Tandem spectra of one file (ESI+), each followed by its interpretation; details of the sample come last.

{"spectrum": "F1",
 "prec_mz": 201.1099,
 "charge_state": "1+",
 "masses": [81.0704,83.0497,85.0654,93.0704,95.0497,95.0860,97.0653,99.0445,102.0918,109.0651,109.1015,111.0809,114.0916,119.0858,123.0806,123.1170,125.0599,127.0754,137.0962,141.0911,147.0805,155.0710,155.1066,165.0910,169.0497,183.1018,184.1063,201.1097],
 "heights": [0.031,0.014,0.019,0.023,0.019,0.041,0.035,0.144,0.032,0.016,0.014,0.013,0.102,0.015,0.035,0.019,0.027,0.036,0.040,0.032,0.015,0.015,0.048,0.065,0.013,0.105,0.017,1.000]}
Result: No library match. Formula: undetermined. By mass alone: 155.0710 C8H11O3+, 127.0754 C7H11O2+, 125.0599 C7H9O2+. Observed at 1.5 min.

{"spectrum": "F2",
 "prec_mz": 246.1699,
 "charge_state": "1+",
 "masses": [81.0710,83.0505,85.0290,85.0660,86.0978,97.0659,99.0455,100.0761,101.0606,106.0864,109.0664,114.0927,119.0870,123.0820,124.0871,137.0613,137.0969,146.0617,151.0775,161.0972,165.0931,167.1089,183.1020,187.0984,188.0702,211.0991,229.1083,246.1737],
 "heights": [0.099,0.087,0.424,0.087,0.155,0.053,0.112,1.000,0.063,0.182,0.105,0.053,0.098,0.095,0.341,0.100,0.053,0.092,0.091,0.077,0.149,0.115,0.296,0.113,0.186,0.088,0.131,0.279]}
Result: Ion formula C12H24NO4+; adduct and structure open. A better scan would help confirm this. (p = 0.92). Observed at 1.5 min.
Assigned peaks: m/z 183.1020 C10H15O3+; m/z 161.0972 C11H13O+; m/z 137.0969 C9H13O+; m/z 101.0606 C5H9O2+; m/z 97.0659 C6H9O+; m/z 85.0290 C4H5O2+

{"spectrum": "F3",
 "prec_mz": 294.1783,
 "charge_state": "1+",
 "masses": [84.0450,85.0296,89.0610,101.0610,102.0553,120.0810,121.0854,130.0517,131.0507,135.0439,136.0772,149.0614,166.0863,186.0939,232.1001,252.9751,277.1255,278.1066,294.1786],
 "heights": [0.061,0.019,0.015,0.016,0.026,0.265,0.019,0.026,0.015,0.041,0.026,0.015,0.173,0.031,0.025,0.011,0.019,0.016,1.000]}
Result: Best ion formula, uncertain: C13H25N3NaO3+. Another ion of the same compound would help confirm this. (p = 0.89). Observed at 1.5 min.
Assigned peaks: m/z 294.1786 C13H25N3NaO3+ precursor; m/z 166.0863 C9H12NO2+; m/z 135.0439 C8H7O2+; m/z 120.0810 C8H10N+; m/z 102.0553 C4H8NO2+; m/z 84.0450 C4H6NO+

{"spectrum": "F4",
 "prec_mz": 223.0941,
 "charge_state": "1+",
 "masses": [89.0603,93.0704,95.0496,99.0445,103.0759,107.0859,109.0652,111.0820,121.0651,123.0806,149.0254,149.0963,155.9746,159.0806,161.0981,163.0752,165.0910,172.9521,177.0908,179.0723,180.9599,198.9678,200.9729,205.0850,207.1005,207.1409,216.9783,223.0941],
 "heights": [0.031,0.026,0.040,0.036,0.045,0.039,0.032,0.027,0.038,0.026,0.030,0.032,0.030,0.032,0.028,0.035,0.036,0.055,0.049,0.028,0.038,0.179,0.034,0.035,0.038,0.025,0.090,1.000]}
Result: Ion C10H16NaO4+, likely [M+Na]+ of C10H16O4; structure open. Observed at 1.6 min.

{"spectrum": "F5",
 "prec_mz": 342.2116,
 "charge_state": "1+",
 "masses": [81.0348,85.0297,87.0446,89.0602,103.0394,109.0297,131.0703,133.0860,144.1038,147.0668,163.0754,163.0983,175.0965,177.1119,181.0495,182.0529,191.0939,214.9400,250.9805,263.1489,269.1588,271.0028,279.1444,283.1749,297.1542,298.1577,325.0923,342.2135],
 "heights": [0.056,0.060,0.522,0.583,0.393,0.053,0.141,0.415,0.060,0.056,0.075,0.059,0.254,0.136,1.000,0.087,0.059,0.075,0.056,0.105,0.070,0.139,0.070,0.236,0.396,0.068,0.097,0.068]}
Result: Best ion formula, uncertain: C14H32NO8+. (p = 0.67). Observed at 1.6 min.
Assigned peaks: m/z 342.2135 C14H32NO8+ precursor; m/z 297.1542 C12H25O8+; m/z 283.1749 C12H27O7+; m/z 279.1444 C12H23O7+; m/z 269.1588 C11H25O7+; m/z 263.1489 C12H23O6+; m/z 181.0495 C9H9O4+; m/z 177.1119 C8H17O4+; m/z 175.0965 C8H15O4+; m/z 163.0754 C10H11O2+; m/z 131.0703 C6H11O3+; m/z 103.0394 C4H7O3+; m/z 89.0602 C4H9O2+; m/z 87.0446 C4H7O2+

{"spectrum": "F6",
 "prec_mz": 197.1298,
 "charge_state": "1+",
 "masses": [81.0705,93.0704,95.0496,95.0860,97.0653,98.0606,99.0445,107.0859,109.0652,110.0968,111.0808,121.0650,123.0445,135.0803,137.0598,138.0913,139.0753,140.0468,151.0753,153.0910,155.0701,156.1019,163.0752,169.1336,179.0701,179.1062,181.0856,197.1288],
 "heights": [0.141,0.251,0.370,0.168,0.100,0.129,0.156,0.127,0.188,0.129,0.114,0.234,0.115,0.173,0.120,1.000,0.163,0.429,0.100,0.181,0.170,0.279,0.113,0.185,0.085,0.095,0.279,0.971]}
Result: Best ion formula, uncertain: C10H17N2O2+. (p = 0.83). Observed at 1.6 min.
Assigned peaks: m/z 197.1288 C10H17N2O2+ precursor; m/z 169.1336 C9H17N2O+; m/z 156.1019 C8H14NO2+; m/z 153.0910 C9H13O2+; m/z 151.0753 C9H11O2+; m/z 139.0753 C8H11O2+; m/z 138.0913 C8H12NO+; m/z 137.0598 C8H9O2+; m/z 135.0803 C9H11O+; m/z 123.0445 C7H7O2+; m/z 121.0650 C8H9O+; m/z 111.0808 C7H11O+; m/z 110.0968 C7H12N+; m/z 109.0652 C7H9O+; m/z 107.0859 C8H11+; m/z 99.0445 C5H7O2+; m/z 98.0606 C5H8NO+; m/z 97.0653 C6H9O+; m/z 95.0860 C7H11+; m/z 95.0496 C6H7O+; m/z 93.0704 C7H9+; m/z 81.0705 C6H9+

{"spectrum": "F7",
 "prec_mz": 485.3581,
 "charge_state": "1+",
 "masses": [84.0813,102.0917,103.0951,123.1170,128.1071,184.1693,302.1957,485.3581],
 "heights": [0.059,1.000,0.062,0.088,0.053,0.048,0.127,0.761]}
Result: [M+H]+ of C26H48N2O6, probably CC1(C)CC(OC(=O)CCC(=O)OC2CC(C)(C)N(CCO)C(C)(C)C2)CC(C)(C)N1CCO. (p = 0.72). Observed at 1.6 min.
Structure candidates for C26H48N2O6 [M+H]+, most likely first: CC1(C)CC(OC(=O)CCC(=O)OC2CC(C)(C)N(CCO)C(C)(C)C2)CC(C)(C)N1CCO (72%); CCON1C(C)(C)CC(OC(=O)CCC(=O)OC2CC(C)(C)N(OCC)C(C)(C)C2)CC1(C)C (4%); something else (24%)
Assigned peaks: m/z 485.3581 C26H49N2O6+ precursor; m/z 302.1957 C15H28NO5+ from *OC(=O)CCC(=O)OC1CC(C)(C)N(CCO)C(C)(C)C1; m/z 184.1693 C11H22NO+ from *C1CC(C)(C)N(CCO)C(C)(C)C1; m/z 128.1071 C7H14NO+; m/z 123.1170 C9H15+; m/z 102.0917 C5H12NO+; m/z 84.0813 C5H10N+ tetrahydropyridinium (piperidine type)

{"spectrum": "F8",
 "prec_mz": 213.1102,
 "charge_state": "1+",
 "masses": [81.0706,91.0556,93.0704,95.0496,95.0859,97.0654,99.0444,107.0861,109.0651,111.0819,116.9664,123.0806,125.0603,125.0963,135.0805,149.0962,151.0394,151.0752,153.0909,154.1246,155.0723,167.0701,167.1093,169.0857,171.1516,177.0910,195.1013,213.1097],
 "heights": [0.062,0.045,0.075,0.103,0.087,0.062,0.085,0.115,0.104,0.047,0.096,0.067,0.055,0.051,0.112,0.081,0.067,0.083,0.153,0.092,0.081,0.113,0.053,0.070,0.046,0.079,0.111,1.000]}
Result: Best ion formula, uncertain: C9H18NaO4+. The call may need more than this one scan. Observed at 1.6 min.

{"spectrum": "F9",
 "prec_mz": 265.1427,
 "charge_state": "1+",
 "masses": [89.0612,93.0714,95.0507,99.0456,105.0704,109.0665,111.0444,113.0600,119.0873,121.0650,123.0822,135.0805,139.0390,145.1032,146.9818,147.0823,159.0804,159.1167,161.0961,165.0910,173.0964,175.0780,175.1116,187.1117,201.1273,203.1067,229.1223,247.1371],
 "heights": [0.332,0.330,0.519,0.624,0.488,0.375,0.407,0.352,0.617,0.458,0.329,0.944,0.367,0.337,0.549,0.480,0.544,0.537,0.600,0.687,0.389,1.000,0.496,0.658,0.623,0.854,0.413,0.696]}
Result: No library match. Formula: undetermined. Precursor loses 2 H2O to 229.1223, CH2O2 + H2O to 201.1273. By mass alone: 159.1167 C12H15+, 139.0390 C7H7O3+, 135.0805 C9H11O+, 121.0650 C8H9O+, 113.0600 C6H9O2+, 111.0444 C6H7O2+, 105.0704 C8H9+. Observed at 1.6 min.

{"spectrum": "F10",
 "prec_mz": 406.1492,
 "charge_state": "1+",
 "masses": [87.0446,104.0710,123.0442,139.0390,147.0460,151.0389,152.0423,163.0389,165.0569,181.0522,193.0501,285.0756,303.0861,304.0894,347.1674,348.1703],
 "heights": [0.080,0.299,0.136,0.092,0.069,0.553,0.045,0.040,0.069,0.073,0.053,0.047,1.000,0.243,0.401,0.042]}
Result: Ion C20H24NO8+, likely [M+H]+ of C20H23NO8; structure open. (p = 0.75). Observed at 1.6 min.
Structure candidates for C20H23NO8 [M+H]+, most likely first: O=C(O)CCCNCc1c(O)cc(O)c2c1OC(c1ccc(O)c(O)c1)C(O)C2 (in silico) (14%); something else (86%)
Assigned peaks: m/z 303.0861 C16H15O6+; m/z 285.0756 C16H13O5+; m/z 193.0501 C10H9O4+; m/z 163.0389 C9H7O3+; m/z 151.0389 C8H7O3+; m/z 139.0390 C7H7O3+; m/z 123.0442 C7H7O2+; m/z 104.0710 C4H10NO2+; m/z 87.0446 C4H7O2+

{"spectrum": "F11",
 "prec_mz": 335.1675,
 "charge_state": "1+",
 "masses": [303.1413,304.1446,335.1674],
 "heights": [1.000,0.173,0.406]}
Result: Ion C13H28NaO8+, likely [M+Na]+ of C13H28O8; structure open. Another ion of the same compound would help confirm this. (p = 0.85). Observed at 1.7 min.
Assigned peaks: m/z 335.1674 C13H28NaO8+ precursor; m/z 303.1413 C12H24NaO7+

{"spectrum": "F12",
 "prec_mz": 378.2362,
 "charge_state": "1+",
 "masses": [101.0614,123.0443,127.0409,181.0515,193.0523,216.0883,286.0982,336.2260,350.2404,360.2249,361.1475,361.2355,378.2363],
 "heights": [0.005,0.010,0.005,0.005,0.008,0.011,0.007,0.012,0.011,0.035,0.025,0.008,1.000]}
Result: Ion C18H33N3NaO4+, likely [M+Na]+ of C18H33N3O4; structure open. Observed at 1.7 min.

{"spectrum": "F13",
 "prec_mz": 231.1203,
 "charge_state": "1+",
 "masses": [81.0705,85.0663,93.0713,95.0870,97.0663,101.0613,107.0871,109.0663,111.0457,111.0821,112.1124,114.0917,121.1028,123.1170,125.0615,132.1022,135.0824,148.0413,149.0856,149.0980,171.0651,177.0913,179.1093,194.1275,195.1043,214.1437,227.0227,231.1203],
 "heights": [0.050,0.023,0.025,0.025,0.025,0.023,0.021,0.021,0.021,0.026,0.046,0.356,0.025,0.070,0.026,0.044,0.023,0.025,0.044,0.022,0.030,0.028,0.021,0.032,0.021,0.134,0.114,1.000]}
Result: Ion formula C9H20NaO5+; adduct and structure open. Another ion of the same compound would help confirm this. Observed at 1.7 min.

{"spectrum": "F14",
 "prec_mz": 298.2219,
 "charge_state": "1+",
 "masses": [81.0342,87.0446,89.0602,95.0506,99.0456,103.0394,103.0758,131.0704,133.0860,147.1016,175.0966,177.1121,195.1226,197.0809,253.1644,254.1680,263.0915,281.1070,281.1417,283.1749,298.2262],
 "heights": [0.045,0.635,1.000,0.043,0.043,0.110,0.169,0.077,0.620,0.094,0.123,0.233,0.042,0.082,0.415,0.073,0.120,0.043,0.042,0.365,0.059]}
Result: Best ion formula, uncertain: C13H32NO6+. (p = 0.61). Observed at 1.7 min.
Assigned peaks: m/z 298.2262 C13H32NO6+ precursor; m/z 253.1644 C11H25O6+; m/z 195.1226 C8H19O5+; m/z 147.1016 C7H15O3+; m/z 131.0704 C6H11O3+; m/z 103.0758 C5H11O2+; m/z 103.0394 C4H7O3+; m/z 89.0602 C4H9O2+; m/z 87.0446 C4H7O2+; m/z 81.0342 C5H5O+

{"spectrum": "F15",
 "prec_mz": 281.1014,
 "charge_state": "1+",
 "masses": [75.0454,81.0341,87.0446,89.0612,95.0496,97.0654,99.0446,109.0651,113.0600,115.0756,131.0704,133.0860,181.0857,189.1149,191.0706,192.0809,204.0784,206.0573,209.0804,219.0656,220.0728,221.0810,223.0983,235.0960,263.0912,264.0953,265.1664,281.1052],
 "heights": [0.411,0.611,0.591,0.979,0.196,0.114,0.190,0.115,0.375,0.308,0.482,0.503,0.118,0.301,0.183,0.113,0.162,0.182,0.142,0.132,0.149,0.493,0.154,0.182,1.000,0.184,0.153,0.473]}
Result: Ion C14H17O6+, likely [M+H]+ of C14H16O6; structure open. (p = 0.80). Observed at 1.8 min.
Assigned peaks: m/z 281.1052 C14H17O6+ precursor; m/z 263.0912 C14H15O5+; m/z 235.0960 C13H15O4+; m/z 221.0810 C12H13O4+; m/z 220.0728 C12H12O4+•; m/z 219.0656 C12H11O4+; m/z 209.0804 C11H13O4+; m/z 206.0573 C11H10O4+•; m/z 204.0784 C12H12O3+•; m/z 191.0706 C11H11O3+; m/z 181.0857 C10H13O3+; m/z 131.0704 C6H11O3+; m/z 115.0756 C6H11O2+; m/z 113.0600 C6H9O2+; m/z 109.0651 C7H9O+; m/z 99.0446 C5H7O2+; m/z 97.0654 C6H9O+; m/z 95.0496 C6H7O+; m/z 87.0446 C4H7O2+; m/z 81.0341 C5H5O+

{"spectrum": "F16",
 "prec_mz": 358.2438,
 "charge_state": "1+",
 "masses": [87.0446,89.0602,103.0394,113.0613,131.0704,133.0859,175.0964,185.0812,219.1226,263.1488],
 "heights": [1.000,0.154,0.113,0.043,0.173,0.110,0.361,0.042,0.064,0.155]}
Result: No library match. Formula: undetermined. By mass alone: 131.0704 C6H11O3+, 103.0394 C4H7O3+, 89.0602 C4H9O2+, 87.0446 C4H7O2+. Often a marker: 89.0602 (polyethylene glycol unit); isomers are possible. Observed at 1.8 min.

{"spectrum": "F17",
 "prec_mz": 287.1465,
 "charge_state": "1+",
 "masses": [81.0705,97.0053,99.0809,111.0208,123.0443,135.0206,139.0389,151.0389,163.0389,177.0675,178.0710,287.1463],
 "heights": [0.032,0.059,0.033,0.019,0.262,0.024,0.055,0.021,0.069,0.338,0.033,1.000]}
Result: Best ion formula, uncertain: C12H24NaO6+. Another ion of the same compound would help confirm this. Observed at 1.8 min.

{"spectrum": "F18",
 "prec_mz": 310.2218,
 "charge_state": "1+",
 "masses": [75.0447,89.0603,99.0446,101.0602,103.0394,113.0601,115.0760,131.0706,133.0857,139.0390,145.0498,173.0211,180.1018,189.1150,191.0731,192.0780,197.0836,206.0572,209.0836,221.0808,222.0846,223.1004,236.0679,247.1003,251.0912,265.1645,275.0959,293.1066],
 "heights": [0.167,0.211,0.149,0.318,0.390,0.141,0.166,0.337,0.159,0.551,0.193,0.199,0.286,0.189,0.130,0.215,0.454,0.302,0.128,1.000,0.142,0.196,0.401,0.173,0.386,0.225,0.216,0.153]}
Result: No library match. Formula: undetermined. Precursor loses C2H7N to 265.1645. By mass alone: 103.0394 C4H7O3+, 101.0602 C5H9O2+, 99.0446 C5H7O2+, 89.0603 C4H9O2+, 75.0447 C3H7O2+. Often a marker: 89.0603 (polyethylene glycol unit); isomers are possible. Observed at 1.8 min.

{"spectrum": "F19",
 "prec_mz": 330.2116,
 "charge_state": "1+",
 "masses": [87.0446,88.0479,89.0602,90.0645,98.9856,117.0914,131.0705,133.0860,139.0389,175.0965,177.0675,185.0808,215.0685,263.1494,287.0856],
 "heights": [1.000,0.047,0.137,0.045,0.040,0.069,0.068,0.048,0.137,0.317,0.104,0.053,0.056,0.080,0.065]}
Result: Best ion formula, uncertain: C13H32NO8+. Another ion of the same compound would help confirm this. (p = 0.53). Observed at 1.8 min.
Assigned peaks: m/z 263.1494 C12H23O6+; m/z 175.0965 C8H15O4+; m/z 139.0389 C7H7O3+; m/z 131.0705 C6H11O3+; m/z 117.0914 C6H13O2+; m/z 89.0602 C4H9O2+; m/z 87.0446 C4H7O2+

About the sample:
Listed for the study as a whole: Homo sapiens, environmental samples
Instrument: Orbitrap (Q-Exactive)
Preparation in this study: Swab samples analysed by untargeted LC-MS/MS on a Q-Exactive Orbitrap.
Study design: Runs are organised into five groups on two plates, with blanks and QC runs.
Run details: material: swab
